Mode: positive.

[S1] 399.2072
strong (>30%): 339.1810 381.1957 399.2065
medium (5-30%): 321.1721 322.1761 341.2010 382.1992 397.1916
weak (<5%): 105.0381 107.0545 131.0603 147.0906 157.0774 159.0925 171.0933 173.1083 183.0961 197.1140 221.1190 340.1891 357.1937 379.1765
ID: Neutral losses: H2O to 381.1957. Fragments with one fitting formula: 131.0603 C8H7N2+. No formula scored well. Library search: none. tR 3.9 min.

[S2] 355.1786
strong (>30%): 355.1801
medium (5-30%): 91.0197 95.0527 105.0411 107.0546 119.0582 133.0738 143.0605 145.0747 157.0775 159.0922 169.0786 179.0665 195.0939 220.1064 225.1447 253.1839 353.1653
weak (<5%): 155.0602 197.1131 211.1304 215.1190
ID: Fragments with one fitting formula: 159.0922 C10H11N2+, 143.0605 C9H7N2+. No formula scored well. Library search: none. tR 4.0 min.

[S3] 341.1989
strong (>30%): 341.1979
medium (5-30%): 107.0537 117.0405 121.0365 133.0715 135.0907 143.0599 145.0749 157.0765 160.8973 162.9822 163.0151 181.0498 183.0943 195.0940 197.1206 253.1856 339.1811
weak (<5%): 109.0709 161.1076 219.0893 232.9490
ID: Fragments with one fitting formula: 161.1076 C10H13N2+, 157.0765 C10H9N2+, 143.0599 C9H7N2+. No formula scored well. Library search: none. tR 4.0 min.

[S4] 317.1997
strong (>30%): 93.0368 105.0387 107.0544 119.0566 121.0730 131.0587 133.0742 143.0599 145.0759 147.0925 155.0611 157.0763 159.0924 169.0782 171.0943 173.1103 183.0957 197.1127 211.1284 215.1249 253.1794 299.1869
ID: Fragments with one fitting formula: 157.0763 C10H9N2+, 145.0759 C9H9N2+, 143.0599 C9H7N2+. No formula scored well. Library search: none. tR 4.1 min.

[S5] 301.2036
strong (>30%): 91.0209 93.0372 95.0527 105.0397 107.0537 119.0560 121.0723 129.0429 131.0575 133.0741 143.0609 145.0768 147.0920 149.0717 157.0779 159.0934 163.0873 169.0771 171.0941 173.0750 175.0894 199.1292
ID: Fragments with one fitting formula: 147.0920 C9H11N2+, 143.0609 C9H7N2+. No formula scored well. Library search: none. tR 4.2 min.

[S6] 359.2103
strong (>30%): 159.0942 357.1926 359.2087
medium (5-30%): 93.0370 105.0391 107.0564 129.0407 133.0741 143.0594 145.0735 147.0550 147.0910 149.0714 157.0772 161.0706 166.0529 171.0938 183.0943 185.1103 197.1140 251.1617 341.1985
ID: Neutral losses: H2O to 341.1985. No formula scored well. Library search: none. tR 4.2 min.

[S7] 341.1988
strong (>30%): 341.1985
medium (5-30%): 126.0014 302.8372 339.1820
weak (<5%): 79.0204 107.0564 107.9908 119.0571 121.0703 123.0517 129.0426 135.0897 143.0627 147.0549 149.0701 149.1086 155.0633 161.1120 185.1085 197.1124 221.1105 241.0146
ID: No formula scored well. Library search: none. tR 4.3 min.

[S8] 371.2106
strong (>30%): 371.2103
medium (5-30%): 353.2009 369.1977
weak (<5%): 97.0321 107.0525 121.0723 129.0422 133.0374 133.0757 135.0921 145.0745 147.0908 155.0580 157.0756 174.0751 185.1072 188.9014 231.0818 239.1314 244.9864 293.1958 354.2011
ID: Fragments with one fitting formula: 157.0756 C10H9N2+, 135.0921 C8H11N2+, 133.0757 C8H9N2+. No formula scored well. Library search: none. tR 4.4 min.

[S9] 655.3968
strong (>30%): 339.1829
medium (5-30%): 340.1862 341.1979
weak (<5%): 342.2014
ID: The ion is C40H56NaO6+. tR 4.4 min.

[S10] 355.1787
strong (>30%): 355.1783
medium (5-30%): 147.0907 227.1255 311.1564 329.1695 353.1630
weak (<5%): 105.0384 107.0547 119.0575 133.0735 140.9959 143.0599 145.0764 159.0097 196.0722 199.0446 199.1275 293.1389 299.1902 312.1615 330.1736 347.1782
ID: Fragments with one fitting formula: 145.0764 C9H9N2+, 143.0599 C9H7N2+. No formula scored well. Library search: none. tR 4.4 min.

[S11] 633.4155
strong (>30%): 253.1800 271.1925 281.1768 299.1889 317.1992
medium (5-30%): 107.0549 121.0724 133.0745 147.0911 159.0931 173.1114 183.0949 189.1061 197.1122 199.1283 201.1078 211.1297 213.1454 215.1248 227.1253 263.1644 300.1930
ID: The ion is C40H57O6+. Another ion of the same compound would help confirm this. Much of the strong signal is not assigned to this ion. tR 4.5 min.

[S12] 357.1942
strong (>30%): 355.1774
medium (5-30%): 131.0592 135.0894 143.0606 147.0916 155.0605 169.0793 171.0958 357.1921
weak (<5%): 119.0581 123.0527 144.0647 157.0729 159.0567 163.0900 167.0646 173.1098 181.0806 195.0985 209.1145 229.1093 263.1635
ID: Fragments with one fitting formula: 147.0916 C9H11N2+, 143.0606 C9H7N2+. Ranked ion formulas (unconfirmed): C17H30N2O4P+ (score 0.27, explains 63%). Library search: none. tR 4.6 min.

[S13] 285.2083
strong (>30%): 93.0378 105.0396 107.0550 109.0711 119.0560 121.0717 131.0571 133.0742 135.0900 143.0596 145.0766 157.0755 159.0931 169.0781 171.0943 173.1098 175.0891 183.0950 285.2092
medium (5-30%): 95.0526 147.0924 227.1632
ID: Fragments with one fitting formula: 157.0755 C10H9N2+, 145.0766 C9H9N2+. No formula scored well. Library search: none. tR 4.6 min.

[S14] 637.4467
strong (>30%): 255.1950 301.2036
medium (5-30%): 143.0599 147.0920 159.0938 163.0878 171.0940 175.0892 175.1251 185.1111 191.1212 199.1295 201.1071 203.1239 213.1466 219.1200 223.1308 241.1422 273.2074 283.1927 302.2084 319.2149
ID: Tentative composition C40H61O6+. tR 4.7 min.

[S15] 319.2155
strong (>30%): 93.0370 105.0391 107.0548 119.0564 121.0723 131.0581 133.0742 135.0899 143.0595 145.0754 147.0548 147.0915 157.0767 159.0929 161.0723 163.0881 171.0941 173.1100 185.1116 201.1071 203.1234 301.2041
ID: Neutral losses: H2O to 301.2041. Fragments with one fitting formula: 147.0915 C9H11N2+. No formula scored well. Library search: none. tR 4.8 min.

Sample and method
Species: Sarcophyton glaucum
MS platform: maXis
Study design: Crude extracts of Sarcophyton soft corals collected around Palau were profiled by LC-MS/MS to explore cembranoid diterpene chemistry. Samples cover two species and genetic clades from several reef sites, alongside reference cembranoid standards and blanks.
Latitude and longitude as deposited: 7.54 N, 134.47 E
Extract: dichloromethane-methanol (1:1)
Material: soft coral crude extract
Method: C18 reverse phase, ESI positive, maXis
Strain: S. glaucum clade F
Setting: West Channel
Study: Sarcophyton coral samples from Palau
Repository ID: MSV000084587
